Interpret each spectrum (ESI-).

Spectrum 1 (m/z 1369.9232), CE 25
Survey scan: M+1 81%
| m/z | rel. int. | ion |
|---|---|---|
| 78.9582 | 22 |  |
| 96.9685 | 4 |  |
| 152.9954 | 34 | C3H6O5P- |
| 253.2178 | 100 | C16H29O2- |
| 279.2335 | 39 | C18H31O2- |
| 282.9417 | 4 | C6H5O9P2- |
| 301.9001 | 9 |  |
| 389.2107 | 30 | C19H34O6P- |
| 407.2229 | 13 | C26H31O4- |
| 415.2269 | 11 | C21H36O6P- |
| 433.2377 | 6 | C21H38O7P- |
| 643.4363 | 13 |  |
| 669.4534 | 17 |  |
| 1369.9210 | 13 | precursor |
ID: Likely formula C75H136O17P2 ([M-H]-, ion C75H135O17P2-). Likely class: Glycerophospholipids. Retention 926 s.

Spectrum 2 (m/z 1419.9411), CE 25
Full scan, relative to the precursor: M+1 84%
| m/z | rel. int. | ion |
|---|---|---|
| 78.9582 | 26 |  |
| 152.9957 | 48 | C3H6O5P- |
| 253.2172 | 100 | C16H29O2- |
| 279.2332 | 63 | C18H31O2- |
| 303.2357 | 20 |  |
| 323.0068 | 10 |  |
| 389.2118 | 29 | C19H34O6P- |
| 407.2263 | 12 |  |
| 415.2249 | 12 |  |
| 426.2725 | 12 |  |
| 502.1294 | 12 | C28H22O9-• |
| 669.4647 | 11 |  |
| 721.5570 | 11 |  |
| 830.2951 | 11 |  |
| 942.6114 | 10 |  |
| 1273.2006 | 11 |  |
| 1274.7650 | 13 |  |
| 1419.9563 | 13 |  |
ID: Likely formula C79H138O17P2 ([M-H]-, ion C79H137O17P2-). Likely class: Glycerophospholipids. Retention 926 s.

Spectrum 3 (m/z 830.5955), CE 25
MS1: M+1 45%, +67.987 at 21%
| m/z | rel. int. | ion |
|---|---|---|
| 195.7642 | 5 |  |
| 281.2492 | 100 | C18H33O2- |
| 283.3450 | 5 |  |
| 439.1866 | 6 |  |
| 770.5660 | 27 |  |
ID: Likely formula C44H84NO8P ([M+HCOO]-, ion C45H85NO10P-). Retention 926 s.

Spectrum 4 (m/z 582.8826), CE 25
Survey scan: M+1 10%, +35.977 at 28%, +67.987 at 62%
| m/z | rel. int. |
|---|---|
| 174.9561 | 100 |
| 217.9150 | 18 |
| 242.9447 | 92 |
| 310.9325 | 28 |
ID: Reads as inorganic or metal-containing ion. Retention 926 s.

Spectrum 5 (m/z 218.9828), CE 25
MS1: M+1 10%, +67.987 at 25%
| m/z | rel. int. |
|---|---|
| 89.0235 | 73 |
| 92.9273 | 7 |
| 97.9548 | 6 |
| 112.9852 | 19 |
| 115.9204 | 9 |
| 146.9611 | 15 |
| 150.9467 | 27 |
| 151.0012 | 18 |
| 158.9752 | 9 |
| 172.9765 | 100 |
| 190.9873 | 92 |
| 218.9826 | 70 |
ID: Reads as inorganic or metal-containing ion. Retention 927 s.

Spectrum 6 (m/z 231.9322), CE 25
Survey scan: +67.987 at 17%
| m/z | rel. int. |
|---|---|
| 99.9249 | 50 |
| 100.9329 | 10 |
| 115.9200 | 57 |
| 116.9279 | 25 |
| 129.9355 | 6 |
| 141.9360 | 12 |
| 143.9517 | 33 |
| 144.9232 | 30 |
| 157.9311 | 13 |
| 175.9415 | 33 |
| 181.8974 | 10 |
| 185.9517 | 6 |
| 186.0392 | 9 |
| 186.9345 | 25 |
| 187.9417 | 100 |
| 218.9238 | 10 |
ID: Reads as inorganic or metal-containing ion. Retention 927 s.

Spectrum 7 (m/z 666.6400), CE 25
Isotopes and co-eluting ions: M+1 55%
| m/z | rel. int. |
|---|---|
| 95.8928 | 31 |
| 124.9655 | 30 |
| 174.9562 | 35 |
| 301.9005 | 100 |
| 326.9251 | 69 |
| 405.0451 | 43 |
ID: Reads as inorganic or metal-containing ion. Retention 927 s.

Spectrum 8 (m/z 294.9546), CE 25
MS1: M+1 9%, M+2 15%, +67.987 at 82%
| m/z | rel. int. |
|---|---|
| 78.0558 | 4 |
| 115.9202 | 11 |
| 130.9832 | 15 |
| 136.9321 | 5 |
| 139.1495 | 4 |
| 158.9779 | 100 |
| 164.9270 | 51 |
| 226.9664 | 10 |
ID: Reads as inorganic or metal-containing ion. Retention 927 s.

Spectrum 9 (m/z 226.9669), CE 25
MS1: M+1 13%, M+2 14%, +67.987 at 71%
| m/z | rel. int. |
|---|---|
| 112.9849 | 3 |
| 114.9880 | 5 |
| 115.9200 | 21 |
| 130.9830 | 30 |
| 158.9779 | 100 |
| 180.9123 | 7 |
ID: Reads as inorganic or metal-containing ion. Retention 928 s.

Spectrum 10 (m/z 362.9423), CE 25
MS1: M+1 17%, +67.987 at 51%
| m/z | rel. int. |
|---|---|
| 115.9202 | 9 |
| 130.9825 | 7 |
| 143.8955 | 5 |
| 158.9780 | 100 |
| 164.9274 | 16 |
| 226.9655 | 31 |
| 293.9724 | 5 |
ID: Reads as inorganic or metal-containing ion. Retention 929 s.

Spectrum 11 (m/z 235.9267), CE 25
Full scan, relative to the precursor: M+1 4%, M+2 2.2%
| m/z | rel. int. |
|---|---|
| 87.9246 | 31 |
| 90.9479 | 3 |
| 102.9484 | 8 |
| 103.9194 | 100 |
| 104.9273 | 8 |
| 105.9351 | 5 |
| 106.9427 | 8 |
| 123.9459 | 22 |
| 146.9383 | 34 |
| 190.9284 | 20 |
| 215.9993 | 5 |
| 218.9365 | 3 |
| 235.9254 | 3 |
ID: Reads as inorganic or metal-containing ion. Retention 929 s.

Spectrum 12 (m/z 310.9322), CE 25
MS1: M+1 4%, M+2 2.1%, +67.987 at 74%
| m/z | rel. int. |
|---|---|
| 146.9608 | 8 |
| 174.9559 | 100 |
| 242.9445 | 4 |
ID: Reads as inorganic or metal-containing ion. Retention 929 s.

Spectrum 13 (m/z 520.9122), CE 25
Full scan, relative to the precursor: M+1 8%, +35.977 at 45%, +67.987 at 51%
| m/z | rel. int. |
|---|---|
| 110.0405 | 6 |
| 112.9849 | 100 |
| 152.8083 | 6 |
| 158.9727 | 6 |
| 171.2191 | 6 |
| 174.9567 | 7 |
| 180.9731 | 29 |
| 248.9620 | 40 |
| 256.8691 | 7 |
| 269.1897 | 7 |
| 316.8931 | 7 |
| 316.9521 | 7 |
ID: Reads as inorganic or metal-containing ion. Retention 930 s.

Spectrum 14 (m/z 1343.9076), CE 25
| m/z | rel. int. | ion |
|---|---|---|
| 78.9581 | 18 |  |
| 152.9954 | 35 | C3H6O5P- |
| 227.2024 | 6 | C14H27O2- |
| 253.2180 | 100 | C16H29O2- |
| 279.2337 | 11 | C18H31O2- |
| 389.2111 | 34 | C19H34O6P- |
| 407.2221 | 12 | C19H36O7P- |
| 415.2265 | 4 |  |
| 617.4214 | 3 |  |
| 643.4366 | 22 |  |
| 1343.9006 | 11 | precursor |
ID: Likely formula C73H134O17P2 ([M-H]-, ion C73H133O17P2-). Likely class: Glycerophospholipids. Retention 930 s.

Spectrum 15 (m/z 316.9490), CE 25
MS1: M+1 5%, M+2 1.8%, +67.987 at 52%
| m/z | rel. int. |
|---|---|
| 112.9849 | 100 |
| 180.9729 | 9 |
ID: Reads as inorganic or metal-containing ion. Retention 930 s.

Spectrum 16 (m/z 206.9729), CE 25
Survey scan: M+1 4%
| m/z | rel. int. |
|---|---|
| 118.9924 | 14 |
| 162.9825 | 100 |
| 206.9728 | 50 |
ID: Reads as inorganic or metal-containing ion. Retention 930 s.

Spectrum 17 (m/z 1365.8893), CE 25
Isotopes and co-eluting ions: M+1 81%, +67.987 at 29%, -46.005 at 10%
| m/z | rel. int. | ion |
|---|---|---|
| 78.9583 | 7 | O3P- |
| 104.0235 | 5 |  |
| 152.9954 | 18 |  |
| 253.2181 | 100 | C16H29O2- |
| 279.2342 | 6 | C18H31O2- |
| 352.1023 | 6 |  |
| 352.8687 | 5 |  |
| 389.2129 | 22 | C26H29O3- |
| 602.7457 | 6 |  |
| 801.4155 | 33 |  |
| 1365.8899 | 30 | precursor |
ID: Best ion formula, uncertain: C73H132NaO17P2-. This ion alone may not settle the call. Retention 930 s.

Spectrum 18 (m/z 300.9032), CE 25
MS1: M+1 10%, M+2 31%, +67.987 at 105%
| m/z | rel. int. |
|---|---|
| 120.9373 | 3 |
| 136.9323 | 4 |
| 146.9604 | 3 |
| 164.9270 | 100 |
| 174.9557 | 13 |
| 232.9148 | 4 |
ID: Reads as inorganic or metal-containing ion. Retention 931 s.

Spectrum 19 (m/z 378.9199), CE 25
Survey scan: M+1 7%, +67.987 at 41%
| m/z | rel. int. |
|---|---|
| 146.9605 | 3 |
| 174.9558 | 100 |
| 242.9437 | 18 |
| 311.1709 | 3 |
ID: Reads as inorganic or metal-containing ion. Retention 931 s.

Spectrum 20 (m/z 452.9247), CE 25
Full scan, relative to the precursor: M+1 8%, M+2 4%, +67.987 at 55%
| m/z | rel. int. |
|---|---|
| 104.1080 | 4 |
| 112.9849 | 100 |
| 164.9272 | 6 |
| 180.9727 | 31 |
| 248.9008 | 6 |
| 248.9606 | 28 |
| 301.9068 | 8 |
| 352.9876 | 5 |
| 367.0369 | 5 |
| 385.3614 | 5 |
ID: Reads as inorganic or metal-containing ion. Retention 931 s.

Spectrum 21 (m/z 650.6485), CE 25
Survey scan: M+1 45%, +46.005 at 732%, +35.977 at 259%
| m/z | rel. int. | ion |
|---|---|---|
| 170.0912 | 4 |  |
| 174.9561 | 7 |  |
| 239.2383 | 7 | C16H31O- |
| 242.9448 | 9 |  |
| 300.2947 | 4 |  |
| 349.3487 | 9 | C24H45O- |
| 354.9240 | 4 |  |
| 367.3591 | 8 | C24H47O2- |
| 392.3907 | 33 | C26H50NO- |
| 408.3894 | 12 |  |
| 602.6274 | 9 | C41H80NO- (CH4O2 lost) |
| 618.6196 | 9 | C41H80NO2- (CH4O lost) |
| 650.6484 | 100 | precursor |
ID: Tentatively the lipid Cer 42:0;O2 (C42H85NO3, [M-H]-). Retention 931 s.

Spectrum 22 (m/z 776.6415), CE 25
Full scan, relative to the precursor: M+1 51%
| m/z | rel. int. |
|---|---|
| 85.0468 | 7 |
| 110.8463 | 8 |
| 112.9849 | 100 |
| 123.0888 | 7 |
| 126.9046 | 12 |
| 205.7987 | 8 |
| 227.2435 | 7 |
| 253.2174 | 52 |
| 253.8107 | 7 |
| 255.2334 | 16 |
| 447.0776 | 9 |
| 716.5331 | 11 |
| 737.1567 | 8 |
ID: Ion formula C45H85F3NO5-; adduct and structure open. This ion alone may not settle the call. Retention 932 s.

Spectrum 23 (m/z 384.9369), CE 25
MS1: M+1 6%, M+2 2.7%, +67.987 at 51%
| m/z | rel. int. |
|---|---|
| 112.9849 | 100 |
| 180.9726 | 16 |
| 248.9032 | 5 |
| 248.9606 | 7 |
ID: Reads as salt cluster ion (C6O6F9Na2-). Retention 932 s.

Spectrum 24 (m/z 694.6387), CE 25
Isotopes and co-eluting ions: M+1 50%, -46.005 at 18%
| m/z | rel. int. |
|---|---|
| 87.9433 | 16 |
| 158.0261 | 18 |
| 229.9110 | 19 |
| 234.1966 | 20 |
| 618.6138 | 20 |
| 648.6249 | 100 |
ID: Best ion formula, uncertain: C43H84NO5-. Retention 932 s.

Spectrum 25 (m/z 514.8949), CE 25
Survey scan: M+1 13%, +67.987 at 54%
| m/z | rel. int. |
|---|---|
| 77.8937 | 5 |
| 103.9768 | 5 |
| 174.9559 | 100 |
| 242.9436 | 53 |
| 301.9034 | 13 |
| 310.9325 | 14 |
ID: Reads as inorganic or metal-containing ion. Retention 933 s.

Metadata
Sample origin: Homo sapiens
Instrument: ABI Sciex 6600 TripleTOF
Preparation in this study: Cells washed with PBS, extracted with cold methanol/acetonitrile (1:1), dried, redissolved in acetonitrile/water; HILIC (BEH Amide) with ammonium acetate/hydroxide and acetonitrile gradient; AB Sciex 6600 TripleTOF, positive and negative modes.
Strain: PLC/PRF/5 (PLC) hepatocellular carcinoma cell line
Material: Cultured cells
Genotype: circLARP2 knockout
This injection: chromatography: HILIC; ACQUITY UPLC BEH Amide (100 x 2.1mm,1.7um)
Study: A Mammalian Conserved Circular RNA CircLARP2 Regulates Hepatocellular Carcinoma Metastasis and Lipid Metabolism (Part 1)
